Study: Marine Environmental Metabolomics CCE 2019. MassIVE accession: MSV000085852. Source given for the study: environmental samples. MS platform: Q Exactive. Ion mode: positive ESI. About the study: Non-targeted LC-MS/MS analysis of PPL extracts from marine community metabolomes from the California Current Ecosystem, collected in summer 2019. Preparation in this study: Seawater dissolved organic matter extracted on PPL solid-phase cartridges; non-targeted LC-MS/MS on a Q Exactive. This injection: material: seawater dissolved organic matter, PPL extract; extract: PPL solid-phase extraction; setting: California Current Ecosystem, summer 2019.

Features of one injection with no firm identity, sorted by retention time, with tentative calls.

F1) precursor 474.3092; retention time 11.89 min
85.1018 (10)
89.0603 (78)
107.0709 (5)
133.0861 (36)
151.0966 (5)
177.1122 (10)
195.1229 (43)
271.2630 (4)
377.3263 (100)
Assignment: [M+NH4]+ of C21H44O8S; a weak lead is CCCCCCCCCCCCCOCCOCCOCCOCCOS(=O)(=O)O or something close to it. Class: Organic sulfuric acids and derivatives.
Peaks:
- 85.1018 C6H13+
- 89.0603 C4H9O2+
- 107.0709 C4H11O3+
- 133.0861 C6H13O3+
- 151.0966 C6H15O4+
- 177.1122 C8H17O4+
- 195.1229 C8H19O5+
- 377.3263 C21H45O5+ (loss of H3NO3S)
Chance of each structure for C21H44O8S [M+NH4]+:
- CCCCCCCCCCCCCOCCOCCOCCOCCOS(=O)(=O)O 63%
- not listed 37%

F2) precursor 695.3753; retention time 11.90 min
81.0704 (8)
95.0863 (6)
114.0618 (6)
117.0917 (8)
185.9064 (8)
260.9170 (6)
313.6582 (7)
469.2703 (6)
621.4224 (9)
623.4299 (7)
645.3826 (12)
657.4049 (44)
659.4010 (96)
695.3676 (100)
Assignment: Precursor loses HCl to 659.4010. Small ions: 117.0917 C6H13O2+, 95.0863 C7H11+, 81.0704 C6H9+. Formula: undetermined. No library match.

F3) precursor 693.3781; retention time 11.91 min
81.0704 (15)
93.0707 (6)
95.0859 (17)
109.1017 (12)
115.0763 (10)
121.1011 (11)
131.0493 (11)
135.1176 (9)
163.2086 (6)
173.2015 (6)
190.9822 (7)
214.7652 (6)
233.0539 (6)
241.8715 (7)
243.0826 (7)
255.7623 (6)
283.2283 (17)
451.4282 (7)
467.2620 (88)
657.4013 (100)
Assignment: Small ions: 173.2015 C10H25N2+, 135.1176 C10H15+, 121.1011 C9H13+, 109.1017 C8H13+, 95.0859 C7H11+, 93.0707 C7H9+, 81.0704 C6H9+. Formula: undetermined. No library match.

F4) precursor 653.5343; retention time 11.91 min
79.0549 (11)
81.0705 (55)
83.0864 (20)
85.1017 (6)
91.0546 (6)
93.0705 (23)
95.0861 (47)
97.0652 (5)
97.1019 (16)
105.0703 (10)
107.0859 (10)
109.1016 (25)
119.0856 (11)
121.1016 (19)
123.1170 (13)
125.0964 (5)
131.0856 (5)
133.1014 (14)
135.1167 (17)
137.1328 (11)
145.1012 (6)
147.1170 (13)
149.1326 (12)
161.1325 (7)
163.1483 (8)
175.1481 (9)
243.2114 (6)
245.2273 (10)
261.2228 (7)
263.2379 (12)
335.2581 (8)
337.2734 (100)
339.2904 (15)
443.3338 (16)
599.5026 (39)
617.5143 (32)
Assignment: Best ion formula, uncertain: C39H73O7+.
Peaks:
- 79.0549 C6H7+
- 81.0705 C6H9+
- 83.0864 C6H11+
- 85.1017 C6H13+
- 91.0546 C7H7+
- 93.0705 C7H9+
- 95.0861 C7H11+
- 97.0652 C6H9O+
- 97.1019 C7H13+
- 105.0703 C8H9+
- 107.0859 C8H11+
- 109.1016 C8H13+
- 119.0856 C9H11+
- 121.1016 C9H13+
- 123.1170 C9H15+
- 125.0964 C8H13O+
- 131.0856 C10H11+
- 133.1014 C10H13+
- 135.1167 C10H15+
- 137.1328 C10H17+
- 145.1012 C11H13+
- 147.1170 C11H15+
- 149.1326 C11H17+
- 161.1325 C12H17+
- 163.1483 C12H19+
- 175.1481 C13H19+
- 243.2114 C18H27+
- 245.2273 C18H29+
- 261.2228 C18H29O+
- 263.2379 C18H31O+
- 335.2581 C21H35O3+
- 339.2904 C21H39O3+
- 617.5143 C39H69O5+ (loss of 2 H2O)

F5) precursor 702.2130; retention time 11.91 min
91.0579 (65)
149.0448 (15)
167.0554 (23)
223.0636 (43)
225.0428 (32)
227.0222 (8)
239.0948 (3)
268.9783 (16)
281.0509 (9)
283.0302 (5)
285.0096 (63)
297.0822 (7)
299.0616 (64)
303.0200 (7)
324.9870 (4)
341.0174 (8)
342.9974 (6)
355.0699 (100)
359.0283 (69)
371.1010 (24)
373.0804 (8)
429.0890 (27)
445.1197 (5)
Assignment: Reads as siloxane background ion.

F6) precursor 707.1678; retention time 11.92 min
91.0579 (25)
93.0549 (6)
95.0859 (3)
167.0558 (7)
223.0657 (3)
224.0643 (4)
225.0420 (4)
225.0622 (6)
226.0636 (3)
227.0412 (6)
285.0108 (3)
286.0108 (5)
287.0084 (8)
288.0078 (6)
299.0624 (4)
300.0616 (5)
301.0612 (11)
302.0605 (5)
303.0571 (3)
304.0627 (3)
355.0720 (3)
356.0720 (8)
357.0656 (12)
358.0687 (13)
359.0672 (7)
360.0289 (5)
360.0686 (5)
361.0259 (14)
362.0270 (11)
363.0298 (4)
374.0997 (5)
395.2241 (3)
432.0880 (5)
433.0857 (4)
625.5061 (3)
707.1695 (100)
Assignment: Small ions: 95.0859 C7H11+, 93.0549 C3H9O3+. Formula: undetermined. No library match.

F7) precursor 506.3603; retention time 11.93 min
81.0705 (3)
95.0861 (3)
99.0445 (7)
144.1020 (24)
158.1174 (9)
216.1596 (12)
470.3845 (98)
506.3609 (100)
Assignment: Precursor loses HCl to 470.3845. Small ions: 144.1020 C7H14NO2+, 99.0445 C5H7O2+. Formula: undetermined. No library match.

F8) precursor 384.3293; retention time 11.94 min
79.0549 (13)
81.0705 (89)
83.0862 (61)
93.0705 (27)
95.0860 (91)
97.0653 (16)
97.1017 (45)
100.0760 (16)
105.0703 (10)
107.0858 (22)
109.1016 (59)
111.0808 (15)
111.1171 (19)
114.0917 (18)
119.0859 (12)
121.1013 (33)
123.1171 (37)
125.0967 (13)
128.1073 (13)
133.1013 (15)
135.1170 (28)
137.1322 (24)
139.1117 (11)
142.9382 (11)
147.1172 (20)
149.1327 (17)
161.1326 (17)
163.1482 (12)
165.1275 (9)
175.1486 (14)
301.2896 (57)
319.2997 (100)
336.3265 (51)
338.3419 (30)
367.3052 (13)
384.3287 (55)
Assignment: C23H46NOS+; most likely C23H45NOS as [M+H]+. No structure assigned.
Peaks:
- 79.0549 C6H7+
- 81.0705 C6H9+
- 83.0862 C6H11+
- 93.0705 C7H9+
- 95.0860 C7H11+
- 97.0653 C6H9O+
- 97.1017 C7H13+
- 100.0760 C5H10NO+
- 105.0703 C8H9+
- 107.0858 C8H11+
- 109.1016 C8H13+
- 111.0808 C7H11O+
- 111.1171 C8H15+
- 114.0917 C6H12NO+
- 119.0859 C9H11+
- 121.1013 C9H13+
- 123.1171 C9H15+
- 125.0967 C8H13O+
- 128.1073 C7H14NO+
- 133.1013 C10H13+
- 135.1170 C10H15+
- 137.1322 C10H17+
- 139.1117 C9H15O+
- 147.1172 C11H15+
- 149.1327 C11H17+
- 161.1326 C12H17+
- 163.1482 C12H19+
- 165.1275 C11H17O+
- 175.1486 C13H19+
- 301.2896 C22H37+ (loss of CH9NOS)
- 319.2997 C22H39O+ (loss of CH7NS)
- 336.3265 C22H42NO+ (loss of CH4S)
- 338.3419 C22H44NO+ (loss of CH2S)
- 367.3052 C23H43OS+ (loss of NH3)
- 384.3287 C23H46NOS+ precursor

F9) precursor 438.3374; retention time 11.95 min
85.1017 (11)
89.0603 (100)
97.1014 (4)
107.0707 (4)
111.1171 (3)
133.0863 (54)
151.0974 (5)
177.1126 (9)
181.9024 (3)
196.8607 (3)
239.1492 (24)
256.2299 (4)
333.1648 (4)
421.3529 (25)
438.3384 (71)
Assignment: Small ions: 133.0863 C6H13O3+, 89.0603 C4H9O2+, 85.1017 C6H13+. Often a marker: 133.0863 (polyethylene glycol unit), 89.0603 (polyethylene glycol unit); isomers are possible. Formula: undetermined. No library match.

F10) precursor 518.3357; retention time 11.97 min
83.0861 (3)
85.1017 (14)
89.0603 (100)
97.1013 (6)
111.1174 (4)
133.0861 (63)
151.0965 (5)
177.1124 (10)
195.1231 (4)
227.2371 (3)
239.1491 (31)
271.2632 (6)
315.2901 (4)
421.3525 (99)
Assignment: Likely CCCCCCCCCCCCCOCCOCCOCCOCCOCCOS(=O)(=O)O or a close isomer (C23H48O9S, [M+NH4]+). Class: Organic sulfuric acids and derivatives.
Peaks:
- 85.1017 C6H13+
- 89.0603 C4H9O2+
- 97.1013 C7H13+
- 111.1174 C8H15+
- 133.0861 C6H13O3+
- 151.0965 C6H15O4+
- 177.1124 C8H17O4+
- 239.1491 C10H23O6+
- 271.2632 C17H35O2+
- 315.2901 C19H39O3+
- 421.3525 C23H49O6+ (loss of H3NO3S)
Chance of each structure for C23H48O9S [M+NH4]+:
- CCCCCCCCCCCCCOCCOCCOCCOCCOCCOS(=O)(=O)O 70%
- not listed 30%

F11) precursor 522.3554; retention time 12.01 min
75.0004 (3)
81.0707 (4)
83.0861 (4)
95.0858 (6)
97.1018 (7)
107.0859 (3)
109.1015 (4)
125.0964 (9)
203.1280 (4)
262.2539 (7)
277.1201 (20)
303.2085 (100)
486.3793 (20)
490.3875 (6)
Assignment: Candidate ion formulas, none certain: C26H53NO7P+ (score 0.55, explains 71%). Top candidate: [M+H]+ of C26H52NO7P. If C26H53NO7P+: fragments: 303.2085 C16H32O3P+, 277.1201 C12H22O5P+, 262.2539 C18H32N+, 203.1280 C10H19O4+, 125.0964 C8H13O+, 97.1018 C7H13+, 95.0858 C7H11+, 81.0707 C6H9+. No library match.

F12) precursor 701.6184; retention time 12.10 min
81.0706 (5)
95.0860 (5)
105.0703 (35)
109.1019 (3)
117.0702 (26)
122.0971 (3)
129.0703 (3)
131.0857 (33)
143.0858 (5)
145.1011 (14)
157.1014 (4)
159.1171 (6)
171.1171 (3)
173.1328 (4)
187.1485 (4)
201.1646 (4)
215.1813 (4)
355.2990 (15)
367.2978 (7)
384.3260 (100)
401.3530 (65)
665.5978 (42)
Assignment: Best ion formula, uncertain: C44H81N2O4+. Class: Fatty Acyls.
Peaks:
- 81.0706 C6H9+
- 95.0860 C7H11+
- 105.0703 C8H9+
- 117.0702 C9H9+
- 131.0857 C10H11+
- 143.0858 C11H11+
- 145.1011 C11H13+
- 159.1171 C12H15+
- 173.1328 C13H17+
- 187.1485 C14H19+
- 367.2978 C21H39N2O3+
- 401.3530 C26H45N2O+
- 665.5978 C44H77N2O2+ (loss of 2 H2O)

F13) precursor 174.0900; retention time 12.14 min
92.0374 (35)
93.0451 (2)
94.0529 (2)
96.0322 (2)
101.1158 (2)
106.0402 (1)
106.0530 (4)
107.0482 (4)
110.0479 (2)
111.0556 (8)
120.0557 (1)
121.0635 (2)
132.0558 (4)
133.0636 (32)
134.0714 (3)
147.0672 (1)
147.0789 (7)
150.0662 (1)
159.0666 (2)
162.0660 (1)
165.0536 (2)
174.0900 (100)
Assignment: Precursor loses HCN to 147.0789. Small ions: 159.0666 C8H7N4+, 134.0714 C7H8N3+, 132.0558 C7H6N3+. Formula: undetermined. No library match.

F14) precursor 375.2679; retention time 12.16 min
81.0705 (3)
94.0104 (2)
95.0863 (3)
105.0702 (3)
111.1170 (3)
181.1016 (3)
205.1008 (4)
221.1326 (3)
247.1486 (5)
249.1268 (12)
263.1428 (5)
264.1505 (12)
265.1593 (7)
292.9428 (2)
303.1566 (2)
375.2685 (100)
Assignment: Best ion formula, uncertain: C27H35O+. This scan alone may not settle the call.

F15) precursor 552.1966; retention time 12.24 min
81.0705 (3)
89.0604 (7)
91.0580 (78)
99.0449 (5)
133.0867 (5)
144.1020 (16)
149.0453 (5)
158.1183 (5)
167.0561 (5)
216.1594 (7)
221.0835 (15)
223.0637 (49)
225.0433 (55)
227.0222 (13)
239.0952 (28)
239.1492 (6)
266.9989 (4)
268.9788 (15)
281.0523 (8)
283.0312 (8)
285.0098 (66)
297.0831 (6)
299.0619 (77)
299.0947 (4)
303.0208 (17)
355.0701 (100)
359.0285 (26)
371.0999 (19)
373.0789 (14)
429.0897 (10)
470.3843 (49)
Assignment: Reads as siloxane background ion.

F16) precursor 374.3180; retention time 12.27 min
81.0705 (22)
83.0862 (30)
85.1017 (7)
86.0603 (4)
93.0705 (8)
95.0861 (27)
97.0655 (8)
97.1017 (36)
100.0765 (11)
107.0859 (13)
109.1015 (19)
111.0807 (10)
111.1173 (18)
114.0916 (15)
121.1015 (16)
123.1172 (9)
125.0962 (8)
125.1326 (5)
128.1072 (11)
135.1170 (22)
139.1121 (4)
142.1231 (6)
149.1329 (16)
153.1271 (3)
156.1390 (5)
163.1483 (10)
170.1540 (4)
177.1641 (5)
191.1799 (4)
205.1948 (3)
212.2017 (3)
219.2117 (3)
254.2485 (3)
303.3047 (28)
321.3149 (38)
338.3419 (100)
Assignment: Precursor loses HCl to 338.3419. Small ions: 163.1483 C12H19+, 156.1390 C9H18NO+, 149.1329 C11H17+, 142.1231 C8H16NO+, 135.1170 C10H15+, 128.1072 C7H14NO+, 125.0962 C8H13O+, 123.1172 C9H15+, 121.1015 C9H13+, 114.0916 C6H12NO+, 111.1173 C8H15+, 111.0807 C7H11O+, 109.1015 C8H13+, 107.0859 C8H11+, 100.0765 C5H10NO+, 97.1017 C7H13+, 97.0655 C6H9O+, 95.0861 C7H11+, 93.0705 C7H9+, 85.1017 C6H13+, 83.0862 C6H11+, 81.0705 C6H9+. Formula: undetermined. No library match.
